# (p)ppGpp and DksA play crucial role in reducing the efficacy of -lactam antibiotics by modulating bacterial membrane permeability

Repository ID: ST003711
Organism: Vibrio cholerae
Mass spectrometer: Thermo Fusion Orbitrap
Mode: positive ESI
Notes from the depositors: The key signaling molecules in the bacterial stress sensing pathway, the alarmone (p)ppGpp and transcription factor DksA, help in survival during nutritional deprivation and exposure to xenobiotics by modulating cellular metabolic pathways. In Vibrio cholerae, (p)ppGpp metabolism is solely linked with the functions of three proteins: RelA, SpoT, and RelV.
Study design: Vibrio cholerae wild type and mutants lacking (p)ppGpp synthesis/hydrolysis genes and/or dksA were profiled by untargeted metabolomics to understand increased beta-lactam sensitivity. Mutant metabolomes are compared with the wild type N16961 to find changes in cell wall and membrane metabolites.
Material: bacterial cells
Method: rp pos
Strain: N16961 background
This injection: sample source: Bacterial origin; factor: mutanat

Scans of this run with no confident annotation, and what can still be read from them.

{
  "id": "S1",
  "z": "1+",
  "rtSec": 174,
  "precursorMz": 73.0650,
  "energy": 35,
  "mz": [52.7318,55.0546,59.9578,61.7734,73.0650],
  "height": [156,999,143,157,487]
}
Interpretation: Ion formula C4H9O+; adduct and structure open. Estimated probability 0.99.
Ranked candidates for C4H8O [M+H]+: 0.14 2-methylpropanal, CC(C)C=O; 0.08 Butanone, CCC(C)=O; 0.03 Butanal, CCCC=O; 0.75 other
Assigned peaks: 55.0546 = C4H7+ loss of H2O; 73.0650 = C4H9O+ (precursor)

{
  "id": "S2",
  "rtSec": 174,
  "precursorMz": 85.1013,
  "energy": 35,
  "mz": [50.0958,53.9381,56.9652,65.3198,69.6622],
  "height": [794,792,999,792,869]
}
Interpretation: Ion formula C6H13+; adduct and structure open. A better scan would help confirm this. Some main peaks are unassigned, so the spectrum may be mixed. The spectrum may be mixed.

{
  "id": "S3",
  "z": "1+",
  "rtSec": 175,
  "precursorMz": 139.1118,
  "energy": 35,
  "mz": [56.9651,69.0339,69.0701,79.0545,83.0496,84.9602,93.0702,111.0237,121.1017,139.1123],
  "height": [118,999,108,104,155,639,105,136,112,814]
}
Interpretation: C9H15O+; most likely C9H14O as [M+H]+. No structure assigned. Likely class: Organooxygen compounds. Estimated probability 0.84.
Ranked candidates for C9H14O [M+H]+: 0.49 Isophorone, CC1=CC(=O)CC(C)(C)C1; 0.09 3,4,5-trimethylcyclohex-2-en-1-one, CC1=CC(=O)CC(C)C1C; 0.05 3,5-dimethylcyclohept-2-en-1-one, CC1=CC(=O)CCC(C)C1; 0.05 5-ethyl-3-methylcyclohex-2-en-1-one, CCC1CC(=O)C=C(C)C1; 0.32 other
Assigned peaks: 69.0339 = C4H5O+ loss of C5H10; 69.0701 = C5H9+ loss of C4H6O; 79.0545 = C6H7+ loss of C3H8O; 83.0496 = C5H7O+ loss of C4H8; 93.0702 = C7H9+ loss of C2H6O; 121.1017 = C9H13+ loss of H2O; 139.1123 = C9H15O+ (precursor)

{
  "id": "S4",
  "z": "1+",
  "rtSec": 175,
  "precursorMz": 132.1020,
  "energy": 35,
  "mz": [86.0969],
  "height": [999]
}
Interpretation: C6H14NO2+; most likely C6H13NO2 as [M+H]+. No structure assigned. Likely class: Carboxylic acids and derivatives. A better scan would help confirm this. Estimated probability 0.78.
Ranked candidates for C6H13NO2 [M+H]+: 0.30 Norleucine, CCCCC(N)C(=O)O; 0.12 Leucine, CC(C)CC(N)C(=O)O; 0.04 Isoleucine, CCC(C)C(N)C(=O)O; 0.54 other
Assigned peaks: 86.0969 = C5H12N+ loss of CH2O2

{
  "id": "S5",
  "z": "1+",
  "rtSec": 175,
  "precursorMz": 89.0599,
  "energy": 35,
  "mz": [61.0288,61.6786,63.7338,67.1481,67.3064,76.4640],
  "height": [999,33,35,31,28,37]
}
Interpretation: Tentatively Ethyl acetate, CCOC(C)=O (C4H8O2, [M+H]+). A better scan would help confirm this. Estimated probability 0.54.
Ranked candidates for C4H8O2 [M+H]+: 0.54 Ethyl acetate, CCOC(C)=O; 0.09 Isopropyl formate, CC(C)OC=O; 0.37 other
Assigned peaks: 61.0288 = C2H5O2+ loss of C2H4

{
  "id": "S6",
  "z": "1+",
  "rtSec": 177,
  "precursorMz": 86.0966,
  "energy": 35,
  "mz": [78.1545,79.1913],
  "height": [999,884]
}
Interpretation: Ion formula probably C5H12N+. Possibly formed in the source. Some main peaks are unassigned, so the spectrum may be mixed.

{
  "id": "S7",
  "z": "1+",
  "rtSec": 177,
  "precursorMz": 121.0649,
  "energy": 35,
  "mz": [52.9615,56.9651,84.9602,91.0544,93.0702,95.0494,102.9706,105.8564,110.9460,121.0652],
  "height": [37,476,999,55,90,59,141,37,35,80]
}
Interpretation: Ion formula probably C8H9O+. The call may need more than this one scan. Some main peaks are unassigned, so the spectrum may be mixed.

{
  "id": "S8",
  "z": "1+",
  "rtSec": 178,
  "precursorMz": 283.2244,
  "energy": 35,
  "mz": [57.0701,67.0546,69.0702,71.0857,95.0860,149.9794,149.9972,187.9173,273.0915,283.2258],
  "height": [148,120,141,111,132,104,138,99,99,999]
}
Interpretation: Ion formula C15H32NaO3+; adduct and structure open. Another ion of the same compound would help confirm this.

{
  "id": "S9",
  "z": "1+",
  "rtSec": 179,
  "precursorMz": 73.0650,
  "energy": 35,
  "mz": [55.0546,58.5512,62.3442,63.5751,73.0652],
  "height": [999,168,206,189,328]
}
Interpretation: C4H9O+; most likely C4H8O as [M+H]+. No structure assigned. Likely class: Organooxygen compounds. A better scan would help confirm this. Estimated probability 0.90.
Ranked candidates for C4H8O [M+H]+: 0.28 2-methylpropanal, CC(C)C=O; 0.09 Butanone, CCC(C)=O; 0.07 3-Buten-1-ol, C=CCCO; 0.06 Cyclobutanol, OC1CCC1; 0.50 other
Assigned peaks: 55.0546 = C4H7+ loss of H2O; 73.0652 = C4H9O+ (precursor)

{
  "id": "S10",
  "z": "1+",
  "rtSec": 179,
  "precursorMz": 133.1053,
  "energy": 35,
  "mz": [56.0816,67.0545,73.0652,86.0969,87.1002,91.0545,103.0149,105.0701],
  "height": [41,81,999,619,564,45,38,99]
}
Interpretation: C6H14NO2+; most likely C6H13NO2 as [M+H]+. No structure assigned. Likely class: Carboxylic acids and derivatives. The selected precursor is its M+1 isotope peak. Estimated probability 0.71. The spectrum may be mixed.

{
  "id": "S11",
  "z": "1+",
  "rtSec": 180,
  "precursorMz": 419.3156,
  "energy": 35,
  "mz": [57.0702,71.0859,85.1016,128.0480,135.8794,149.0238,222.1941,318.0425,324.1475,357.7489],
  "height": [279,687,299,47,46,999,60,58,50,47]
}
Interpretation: Ranked ion formulas (unconfirmed): C26H43O4+ (score 0.81, explains 51%). If right, neutral C26H42O4, [M+H]+. If C26H43O4+: main product ions: 149.0238 C8H5O3+, 85.1016 C6H13+, 71.0859 C5H11+, 57.0702 C4H9+. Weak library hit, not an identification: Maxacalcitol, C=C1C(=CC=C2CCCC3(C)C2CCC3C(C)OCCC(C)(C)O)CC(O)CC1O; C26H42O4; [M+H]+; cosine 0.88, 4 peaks.

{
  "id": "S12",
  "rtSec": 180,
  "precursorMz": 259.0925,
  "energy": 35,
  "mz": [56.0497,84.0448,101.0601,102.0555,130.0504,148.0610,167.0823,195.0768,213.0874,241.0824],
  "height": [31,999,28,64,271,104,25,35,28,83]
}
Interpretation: [M+H-H2O]+ of C10H16N2O7; a weak lead is Glu-glu, NC(CCC(=O)O)C(=O)NC(CCC(=O)O)C(=O)O or something close to it. Likely class: Carboxylic acids and derivatives. Estimated probability 0.54.
Ranked candidates: 0.54 Glu-glu, NC(CCC(=O)O)C(=O)NC(CCC(=O)O)C(=O)O as [M+H-H2O]+; 0.17 PyroGlu-Glu, O=C(O)CCC(NC(=O)C1CCC(=O)N1)C(=O)O as [M+H]+; 0.08 .gamma.-Glutamyl-L-glutamic Acid, NC(CCC(=O)NC(CCC(=O)O)C(=O)O)C(=O)O as [M+H-H2O]+; 0.21 other
Assigned peaks: 84.0448 = C4H6NO+ loss of C6H9NO5; 102.0555 = C4H8NO2+ loss of C6H7NO4; 130.0504 = C5H8NO3+ loss of C5H7NO3; 148.0610 = C5H10NO4+ loss of C5H5NO2; 241.0824 = C10H13N2O5+ loss of H2O

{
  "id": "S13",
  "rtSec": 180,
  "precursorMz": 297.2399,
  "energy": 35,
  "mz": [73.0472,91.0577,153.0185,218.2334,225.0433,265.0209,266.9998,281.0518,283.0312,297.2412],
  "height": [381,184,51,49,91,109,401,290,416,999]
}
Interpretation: Ion formula C16H34NaO3+; adduct and structure open. Another ion of the same compound would help confirm this. Some main peaks are unassigned, so the spectrum may be mixed. The spectrum may be mixed.

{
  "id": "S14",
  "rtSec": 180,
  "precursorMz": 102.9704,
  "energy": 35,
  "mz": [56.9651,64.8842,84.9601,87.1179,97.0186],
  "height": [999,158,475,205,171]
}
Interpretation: Likely inorganic or metal-containing ion. Estimated probability 0.65.

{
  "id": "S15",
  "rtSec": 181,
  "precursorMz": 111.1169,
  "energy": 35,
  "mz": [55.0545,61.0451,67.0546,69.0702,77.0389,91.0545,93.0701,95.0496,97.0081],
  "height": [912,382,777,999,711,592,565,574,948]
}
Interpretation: Ion formula C8H15+; adduct and structure open.

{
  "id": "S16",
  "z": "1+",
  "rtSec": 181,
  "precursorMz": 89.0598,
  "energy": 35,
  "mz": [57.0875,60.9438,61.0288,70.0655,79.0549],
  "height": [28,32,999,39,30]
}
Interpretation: C4H9O2+; most likely C4H8O2 as [M+H]+. No structure assigned. Estimated probability 0.77.
Ranked candidates for C4H8O2 [M+H]+: 0.33 Ethyl acetate, CCOC(C)=O; 0.08 Isopropyl formate, CC(C)OC=O; 0.04 1,3-Dioxane, C1COCOC1; 0.55 other
Assigned peaks: 61.0288 = C2H5O2+ loss of C2H4

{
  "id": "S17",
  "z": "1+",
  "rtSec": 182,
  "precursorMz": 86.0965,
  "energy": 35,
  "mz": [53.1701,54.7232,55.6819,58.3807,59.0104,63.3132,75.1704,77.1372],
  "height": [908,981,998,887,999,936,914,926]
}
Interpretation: Ion formula C5H12N+; adduct and structure open. Possibly formed in the source. Some main peaks are unassigned, so the spectrum may be mixed.

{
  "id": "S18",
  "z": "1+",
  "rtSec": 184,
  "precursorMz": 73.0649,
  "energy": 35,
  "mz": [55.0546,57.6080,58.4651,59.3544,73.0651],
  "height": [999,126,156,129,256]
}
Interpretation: Ion formula C4H9O+; adduct and structure open. A better scan would help confirm this. Estimated probability 0.97.
Ranked candidates for C4H8O [M+H]+: 0.13 2-methylpropanal, CC(C)C=O; 0.06 Butanone, CCC(C)=O; 0.03 Butanal, CCCC=O; 0.78 other
Assigned peaks: 55.0546 = C4H7+ loss of H2O; 73.0651 = C4H9O+ (precursor)

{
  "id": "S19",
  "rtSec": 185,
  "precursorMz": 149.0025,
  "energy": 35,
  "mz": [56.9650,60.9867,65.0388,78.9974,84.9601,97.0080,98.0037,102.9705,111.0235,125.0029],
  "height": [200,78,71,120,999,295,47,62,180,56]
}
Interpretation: Probably not a sample metabolite as such: calcium adduct ion, CaC5H5N2O+. Estimated probability 0.70. The spectrum may be mixed.

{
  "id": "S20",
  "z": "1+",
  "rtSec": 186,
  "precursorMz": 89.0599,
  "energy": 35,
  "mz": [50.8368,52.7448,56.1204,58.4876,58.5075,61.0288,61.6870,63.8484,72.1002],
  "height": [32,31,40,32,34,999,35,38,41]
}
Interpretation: Tentatively Ethyl acetate, CCOC(C)=O (C4H8O2, [M+H]+). A better scan would help confirm this. Estimated probability 0.54.
Ranked candidates for C4H8O2 [M+H]+: 0.54 Ethyl acetate, CCOC(C)=O; 0.09 Isopropyl formate, CC(C)OC=O; 0.37 other
Assigned peaks: 61.0288 = C2H5O2+ loss of C2H4

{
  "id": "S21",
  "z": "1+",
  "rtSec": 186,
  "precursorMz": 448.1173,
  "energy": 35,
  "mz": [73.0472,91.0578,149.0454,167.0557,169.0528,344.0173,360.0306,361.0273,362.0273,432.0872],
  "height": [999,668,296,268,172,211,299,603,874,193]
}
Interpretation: Likely metal adduct ion. Estimated probability 0.89.

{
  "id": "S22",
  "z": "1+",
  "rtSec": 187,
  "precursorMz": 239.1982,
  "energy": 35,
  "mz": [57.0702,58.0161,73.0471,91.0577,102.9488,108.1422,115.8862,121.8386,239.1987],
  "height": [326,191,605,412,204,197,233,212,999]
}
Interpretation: Likely siloxane background ion. A better scan would help confirm this. Estimated probability 0.93.

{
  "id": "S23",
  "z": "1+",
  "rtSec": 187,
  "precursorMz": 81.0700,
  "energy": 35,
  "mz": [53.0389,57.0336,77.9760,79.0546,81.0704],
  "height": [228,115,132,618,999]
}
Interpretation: Ion formula C6H9+; adduct and structure open.

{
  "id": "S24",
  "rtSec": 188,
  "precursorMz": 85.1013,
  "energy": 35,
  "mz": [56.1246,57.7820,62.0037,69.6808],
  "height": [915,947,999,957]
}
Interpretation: Ion formula probably C6H13+. A better scan would help confirm this. Some main peaks are unassigned, so the spectrum may be mixed. The spectrum may be mixed.

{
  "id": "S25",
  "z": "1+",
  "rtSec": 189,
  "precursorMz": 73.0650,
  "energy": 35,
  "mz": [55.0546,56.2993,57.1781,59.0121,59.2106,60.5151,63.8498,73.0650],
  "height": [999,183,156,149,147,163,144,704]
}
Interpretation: C4H9O+; most likely C4H8O as [M+H]+. No structure assigned. Estimated probability 0.86.
Ranked candidates for C4H8O [M+H]+: 0.12 2-methylpropanal, CC(C)C=O; 0.10 Butanal, CCCC=O; 0.10 Butanone, CCC(C)=O; 0.04 Cyclobutanol, OC1CCC1; 0.64 other
Assigned peaks: 55.0546 = C4H7+ loss of H2O; 73.0650 = C4H9O+ (precursor)

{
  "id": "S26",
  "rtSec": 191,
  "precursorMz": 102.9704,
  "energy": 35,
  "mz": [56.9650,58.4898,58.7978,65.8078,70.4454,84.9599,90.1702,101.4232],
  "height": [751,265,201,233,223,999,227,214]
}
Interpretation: Likely inorganic or metal-containing ion. Estimated probability 0.80.

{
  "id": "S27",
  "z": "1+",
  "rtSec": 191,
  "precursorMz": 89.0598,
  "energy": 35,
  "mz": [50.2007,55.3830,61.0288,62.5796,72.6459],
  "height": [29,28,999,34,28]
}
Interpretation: Tentatively Ethyl acetate, CCOC(C)=O (C4H8O2, [M+H]+). A better scan would help confirm this. Estimated probability 0.54.
Ranked candidates for C4H8O2 [M+H]+: 0.54 Ethyl acetate, CCOC(C)=O; 0.07 Isopropyl formate, CC(C)OC=O; 0.03 1,3-Dioxane, C1COCOC1; 0.36 other
Assigned peaks: 61.0288 = C2H5O2+ loss of C2H4

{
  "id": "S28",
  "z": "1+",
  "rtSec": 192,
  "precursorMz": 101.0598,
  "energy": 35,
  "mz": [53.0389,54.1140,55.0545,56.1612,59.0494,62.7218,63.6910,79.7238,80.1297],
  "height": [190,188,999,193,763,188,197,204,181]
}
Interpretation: C5H9O2+; most likely C5H8O2 as [M+H]+. No structure assigned. Estimated probability 0.72.
Ranked candidates for C5H8O2 [M+H]+: 0.30 Acetylacetone, CC(=O)CC(C)=O; 0.13 5-valerolactone, O=C1CCCCO1; 0.09 CCC(=O)C(C)=O; 0.48 other
Assigned peaks: 53.0389 = C4H5+ loss of CH4O2; 55.0545 = C4H7+ loss of CH2O2; 59.0494 = C3H7O+ loss of C2H2O

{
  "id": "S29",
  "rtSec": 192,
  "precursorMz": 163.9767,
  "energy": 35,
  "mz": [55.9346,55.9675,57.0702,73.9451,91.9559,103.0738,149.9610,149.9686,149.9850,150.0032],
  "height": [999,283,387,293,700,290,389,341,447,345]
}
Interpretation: Likely inorganic or metal-containing ion. Estimated probability 0.80.

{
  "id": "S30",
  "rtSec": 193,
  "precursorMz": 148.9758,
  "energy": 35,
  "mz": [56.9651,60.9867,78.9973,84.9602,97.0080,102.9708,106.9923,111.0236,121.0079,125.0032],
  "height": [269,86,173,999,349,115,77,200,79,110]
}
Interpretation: Losses from the precursor: CH2O2 + H2O to 84.9602. No confident formula. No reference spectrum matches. The spectrum may be mixed.

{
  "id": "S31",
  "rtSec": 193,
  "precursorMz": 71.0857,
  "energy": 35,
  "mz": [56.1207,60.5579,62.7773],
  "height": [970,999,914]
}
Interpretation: Ion formula probably C5H11+. Possibly formed in the source. Some main peaks are unassigned, so the spectrum may be mixed.

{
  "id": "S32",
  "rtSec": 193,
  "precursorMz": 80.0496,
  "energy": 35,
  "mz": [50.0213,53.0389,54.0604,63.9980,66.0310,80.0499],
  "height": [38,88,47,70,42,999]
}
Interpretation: Ion formula C5H6N+; adduct and structure open.

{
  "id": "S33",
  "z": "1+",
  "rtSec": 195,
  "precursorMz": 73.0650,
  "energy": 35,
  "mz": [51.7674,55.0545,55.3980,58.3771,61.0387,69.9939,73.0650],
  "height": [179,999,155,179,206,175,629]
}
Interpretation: Ion formula C4H9O+; adduct and structure open. Estimated probability 0.99.
Ranked candidates for C4H8O [M+H]+: 0.35 2-methylpropanal, CC(C)C=O; 0.12 Butanone, CCC(C)=O; 0.08 Butanal, CCCC=O; 0.45 other
Assigned peaks: 55.0545 = C4H7+ loss of H2O; 73.0650 = C4H9O+ (precursor)

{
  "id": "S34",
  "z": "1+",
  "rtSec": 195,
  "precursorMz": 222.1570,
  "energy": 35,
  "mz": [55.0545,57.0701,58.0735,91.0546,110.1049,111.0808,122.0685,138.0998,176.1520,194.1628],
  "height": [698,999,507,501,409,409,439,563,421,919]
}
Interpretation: Ion formula C14H21O2+; adduct and structure open. The selected precursor is its M+1 isotope peak.
